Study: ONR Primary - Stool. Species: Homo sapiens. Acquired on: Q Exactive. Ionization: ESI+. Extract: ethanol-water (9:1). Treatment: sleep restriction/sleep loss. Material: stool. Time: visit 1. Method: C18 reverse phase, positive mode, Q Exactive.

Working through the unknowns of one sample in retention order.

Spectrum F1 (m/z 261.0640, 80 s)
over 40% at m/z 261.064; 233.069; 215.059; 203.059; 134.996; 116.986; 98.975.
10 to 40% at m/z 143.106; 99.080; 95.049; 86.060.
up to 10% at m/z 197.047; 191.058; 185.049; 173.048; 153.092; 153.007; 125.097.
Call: Mass differences fit CO to 233.069, CH2O2 to 215.059. Low-mass fragments fit 99.080 C6H11O+, 95.049 C6H7O+, 86.060 C4H8NO+. No formula scored well. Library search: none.

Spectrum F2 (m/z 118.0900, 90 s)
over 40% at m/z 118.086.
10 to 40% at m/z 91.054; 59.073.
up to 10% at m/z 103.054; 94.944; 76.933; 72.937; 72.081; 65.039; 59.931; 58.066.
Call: No formula scored well. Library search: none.

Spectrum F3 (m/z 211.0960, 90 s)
over 40% at m/z 211.096 [precursor]; 193.134; 167.071 [C9H11O3+ (C2H4O lost)].
10 to 40% at m/z 193.085 [C11H13O3+ (H2O lost)]; 165.091 [C10H13O2+ (CH2O2 lost)]; 151.075 [C9H11O2+ (C2H4O2 lost)]; 149.060 [C9H9O2+ (C2H6O2 lost)]; 137.060 [C8H9O2+ (C3H6O2 lost)]; 123.081; 109.065 [C7H9O+]; 96.045.
up to 10% at m/z 181.086 [C10H13O3+ (CH2O lost)]; 165.139; 121.065 [C8H9O+ (C3H6O3 lost)]; 95.049 [C6H7O+]; 93.070 [C7H9+]; 81.070 [C6H9+]; 81.034 [C5H5O+].
Call: Ion C11H15O4+, likely [M+H]+ of C11H14O4; structure open. Estimated probability 0.72.

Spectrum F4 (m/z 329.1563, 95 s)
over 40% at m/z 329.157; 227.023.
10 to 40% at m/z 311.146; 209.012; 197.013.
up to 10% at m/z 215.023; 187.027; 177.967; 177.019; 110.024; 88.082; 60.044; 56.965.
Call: Mass differences fit H2O to 311.146. Low-mass fragments fit 110.024 C5H4NO2+, 60.044 C2H6NO+. No formula scored well. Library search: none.

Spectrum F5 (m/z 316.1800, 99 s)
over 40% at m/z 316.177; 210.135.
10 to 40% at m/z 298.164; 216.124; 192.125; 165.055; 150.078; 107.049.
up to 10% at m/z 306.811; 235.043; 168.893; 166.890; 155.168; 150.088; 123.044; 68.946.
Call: Low-mass fragments fit 123.044 C7H7O2+, 107.049 C7H7O+. No formula scored well. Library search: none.

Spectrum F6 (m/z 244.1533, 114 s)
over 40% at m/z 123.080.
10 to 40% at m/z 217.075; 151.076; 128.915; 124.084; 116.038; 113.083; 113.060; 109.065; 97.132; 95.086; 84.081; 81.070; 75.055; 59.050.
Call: Low-mass fragments fit 113.060 C6H9O2+, 109.065 C7H9O+, 95.086 C7H11+, 84.081 C5H10N+, 81.070 C6H9+, 59.050 C3H7O+. Tentative formulas, best first: C12H22NO4+ 0.25. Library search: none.

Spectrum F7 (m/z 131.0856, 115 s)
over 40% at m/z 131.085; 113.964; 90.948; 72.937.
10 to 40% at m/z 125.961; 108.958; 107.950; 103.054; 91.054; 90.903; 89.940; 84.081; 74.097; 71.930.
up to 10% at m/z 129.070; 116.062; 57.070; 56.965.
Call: Mass differences fit C2H4 to 103.054. Low-mass fragments fit 129.070 C10H9+, 103.054 C8H7+, 91.054 C7H7+. No formula scored well. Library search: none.

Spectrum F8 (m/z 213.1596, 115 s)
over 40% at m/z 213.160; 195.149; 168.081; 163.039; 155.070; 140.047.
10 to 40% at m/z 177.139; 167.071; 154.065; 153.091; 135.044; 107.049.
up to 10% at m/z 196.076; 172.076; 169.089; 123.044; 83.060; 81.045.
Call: Ion C11H21N2O2+, likely [M+H]+ of C11H20N2O2; structure open. Some main peaks are unassigned, so the spectrum may be mixed.

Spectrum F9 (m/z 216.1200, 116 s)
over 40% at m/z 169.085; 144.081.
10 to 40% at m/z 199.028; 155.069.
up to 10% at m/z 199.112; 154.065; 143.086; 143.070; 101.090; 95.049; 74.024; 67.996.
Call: No formula scored well. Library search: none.

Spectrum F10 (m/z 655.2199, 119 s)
over 40% at m/z 205.047 [C9H10NaO4+].
10 to 40% at m/z 655.217 [precursor]; 72.081.
up to 10% at m/z 493.170; 395.132; 381.113; 249.903; 249.073 [C11H14NaO5+]; 142.085.
Call: Ion C28H40NaO16+, likely [M+Na]+ of C28H40O16; structure open. Estimated probability 0.89.

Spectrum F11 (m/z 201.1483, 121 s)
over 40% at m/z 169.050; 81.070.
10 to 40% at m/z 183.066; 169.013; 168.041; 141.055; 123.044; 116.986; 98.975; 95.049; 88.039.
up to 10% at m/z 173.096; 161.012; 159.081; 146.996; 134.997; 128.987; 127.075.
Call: Best ion formula, uncertain: C11H21O3+. Some main peaks are unassigned, so the spectrum may be mixed.

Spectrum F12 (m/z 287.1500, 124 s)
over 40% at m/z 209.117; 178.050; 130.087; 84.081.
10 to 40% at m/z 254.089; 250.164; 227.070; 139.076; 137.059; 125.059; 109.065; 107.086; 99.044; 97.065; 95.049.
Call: Mass differences fit C6H12O6 to 107.086. Low-mass fragments fit 130.087 C6H12NO2+, 109.065 C7H9O+, 107.086 C8H11+, 97.065 C6H9O+, 84.081 C5H10N+. No formula scored well. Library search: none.

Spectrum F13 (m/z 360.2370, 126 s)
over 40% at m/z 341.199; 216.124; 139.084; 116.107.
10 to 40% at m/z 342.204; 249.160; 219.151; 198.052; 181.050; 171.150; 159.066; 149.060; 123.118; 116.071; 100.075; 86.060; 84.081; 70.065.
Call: Low-mass fragments fit 171.150 C9H19N2O+, 123.118 C9H15+, 116.107 C6H14NO+, 116.071 C5H10NO2+, 86.060 C4H8NO+, 84.081 C5H10N+, 70.065 C4H8N+. No formula scored well. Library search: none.

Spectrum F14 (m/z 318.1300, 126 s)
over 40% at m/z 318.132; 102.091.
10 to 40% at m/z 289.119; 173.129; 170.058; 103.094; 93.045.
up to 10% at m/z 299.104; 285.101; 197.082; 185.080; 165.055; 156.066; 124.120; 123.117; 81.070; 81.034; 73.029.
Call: Low-mass fragments fit 156.066 C7H10NO3+, 123.117 C9H15+, 102.091 C5H12NO+, 93.045 C5H5N2+, 81.070 C6H9+, 81.034 C5H5O+, 73.029 C3H5O2+. No formula scored well. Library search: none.

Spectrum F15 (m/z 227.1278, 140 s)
over 40% at m/z 181.050; 155.070 [C8H11O3+ (C4H8O lost)]; 140.047 [C7H8O3+•].
10 to 40% at m/z 209.117 [C12H17O3+ (H2O lost)]; 209.081; 167.107 [C10H15O2+ (C2H4O2 lost)]; 167.071 [C9H11O3+ (C3H8O lost)]; 123.044 [C7H7O2+]; 73.029 [C3H5O2+].
up to 10% at m/z 227.126 [precursor]; 191.106 [C12H15O2+ (2 H2O lost)]; 182.097; 182.053; 163.112 [C11H15O+ (CH2O2 + H2O lost)]; 139.075 [C8H11O2+ (C4H8O2 lost)]; 101.060 [C5H9O2+]; 95.049 [C6H7O+]; 93.070 [C7H9+].
Call: Ion C12H19O4+, likely [M+H]+ of C12H18O4; structure open. Estimated probability 0.82.

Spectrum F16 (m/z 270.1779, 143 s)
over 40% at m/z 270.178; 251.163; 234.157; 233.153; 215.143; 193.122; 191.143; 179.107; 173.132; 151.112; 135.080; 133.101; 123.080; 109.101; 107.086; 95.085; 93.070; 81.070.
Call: Ion C15H25O4+, likely [M+H]+ of C15H24O4; structure open. The selected precursor is its M+1 isotope peak. Estimated probability 0.78.

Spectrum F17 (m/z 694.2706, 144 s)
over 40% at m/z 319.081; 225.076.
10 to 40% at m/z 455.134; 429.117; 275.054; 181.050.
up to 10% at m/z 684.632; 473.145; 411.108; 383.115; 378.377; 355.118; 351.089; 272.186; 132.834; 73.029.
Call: Tentative formulas, best first: C33H44NO15+ 0.56. If right, neutral C33H40O15, [M+NH4]+. Under C33H44NO15+: main product ions: 473.145 C24H25O10+, 455.134 C24H23O9+, 429.117 C22H21O9+, 411.108 C22H19O8+, 355.118 C20H19O6+, 319.081 C16H15O7+, 275.054 C14H11O6+, 272.186 C14H26NO4+, 225.076 C11H13O5+, 181.050 C9H9O4+, 73.029 C3H5O2+. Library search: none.

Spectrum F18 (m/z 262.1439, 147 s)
over 40% at m/z 262.144 [precursor].
10 to 40% at m/z 159.102 [C8H15O3+]; 95.086 [C7H11+].
up to 10% at m/z 247.121; 246.112 [C14H16NO3+ (CH4 lost)]; 207.101 [C12H15O3+ (C3H5N lost)]; 175.076 [C11H11O2+ (C4H9NO lost)]; 167.070 [C9H11O3+ (C6H9N lost)]; 160.105; 147.080 [C10H11O+]; 141.091 [C8H13O2+]; 123.080; 115.054 [C9H7+]; 108.081 [C7H10N+]; 99.044 [C5H7O2+]; 96.089; 96.081 [C6H10N+]; 57.034 [C3H5O+].
Call: Ion C15H20NO3+, likely [M+H]+ of C15H19NO3; structure open. Estimated probability 0.76.

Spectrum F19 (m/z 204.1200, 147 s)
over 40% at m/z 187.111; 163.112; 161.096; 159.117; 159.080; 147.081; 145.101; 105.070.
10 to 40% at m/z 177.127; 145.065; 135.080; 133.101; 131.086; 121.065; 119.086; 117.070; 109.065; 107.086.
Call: No formula scored well. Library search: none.

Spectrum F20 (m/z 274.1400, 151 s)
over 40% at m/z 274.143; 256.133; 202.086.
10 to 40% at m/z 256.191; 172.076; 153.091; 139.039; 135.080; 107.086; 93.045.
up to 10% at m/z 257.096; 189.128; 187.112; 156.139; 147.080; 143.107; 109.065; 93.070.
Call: Low-mass fragments fit 156.139 C9H18NO+, 143.107 C8H15O2+, 139.039 C7H7O3+, 109.065 C7H9O+, 107.086 C8H11+, 93.070 C7H9+, 93.045 C5H5N2+. No formula scored well. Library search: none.

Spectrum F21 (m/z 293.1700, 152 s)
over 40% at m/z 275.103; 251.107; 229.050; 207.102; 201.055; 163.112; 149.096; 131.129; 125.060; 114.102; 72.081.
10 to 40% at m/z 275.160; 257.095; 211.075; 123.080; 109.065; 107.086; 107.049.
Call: Mass differences fit H2O to 275.160. Low-mass fragments fit 163.112 C11H15O+, 131.129 C5H15N4+, 114.102 C5H12N3+, 109.065 C7H9O+, 107.086 C8H11+, 107.049 C7H7O+, 72.081 C4H10N+. No formula scored well. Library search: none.

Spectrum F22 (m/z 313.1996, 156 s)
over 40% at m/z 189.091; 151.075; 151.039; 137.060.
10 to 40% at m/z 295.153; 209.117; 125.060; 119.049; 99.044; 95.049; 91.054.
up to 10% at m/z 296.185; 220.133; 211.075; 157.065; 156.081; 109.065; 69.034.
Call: Low-mass fragments fit 125.060 C7H9O2+, 109.065 C7H9O+, 99.044 C5H7O2+, 95.049 C6H7O+, 91.054 C7H7+, 69.034 C4H5O+. No formula scored well. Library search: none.

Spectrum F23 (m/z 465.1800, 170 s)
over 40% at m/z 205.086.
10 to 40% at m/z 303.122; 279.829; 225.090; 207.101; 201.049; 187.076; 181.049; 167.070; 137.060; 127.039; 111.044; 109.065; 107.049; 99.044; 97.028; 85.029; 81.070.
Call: Low-mass fragments fit 127.039 C6H7O3+, 111.044 C6H7O2+, 107.049 C7H7O+, 99.044 C5H7O2+, 97.028 C5H5O2+, 85.029 C4H5O2+, 81.070 C6H9+. Tentative formulas, best first: C21H29N4O6S+ 0.30. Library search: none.

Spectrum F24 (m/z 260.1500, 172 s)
over 40% at m/z 243.120; 207.101 [C12H15O3+ (2 H2O + NH3 lost)]; 183.102 [C10H15O3+ (C2H7NO2 lost)]; 99.044 [C5H7O2+].
10 to 40% at m/z 233.082; 201.128; 179.107 [C11H15O2+ (CH7NO3 lost)]; 173.096; 161.096 [C11H13O+ (CH9NO4 lost)]; 157.101; 149.096; 147.080 [C10H11O+]; 135.081; 123.080; 119.086 [C9H11+]; 105.070 [C8H9+]; 95.049 [C6H7O+]; 81.070 [C6H9+].
Call: Best ion formula, uncertain: C12H22NO5+. Estimated probability 0.75.

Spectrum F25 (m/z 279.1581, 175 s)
over 40% at m/z 279.160 [precursor]; 204.044.
10 to 40% at m/z 261.149 [C16H21O3+ (H2O lost)]; 237.091; 193.086 [C11H13O3+ (C5H10O lost)]; 163.112 [C11H15O+]; 156.011; 149.096; 135.080; 125.060 [C7H9O2+]; 124.087; 123.081; 109.065 [C7H9O+]; 108.044; 107.086 [C8H11+]; 99.044 [C5H7O2+]; 95.049 [C6H7O+]; 81.070 [C6H9+].
Call: Ion formula C16H23O4+; adduct and structure open. Estimated probability 0.91.
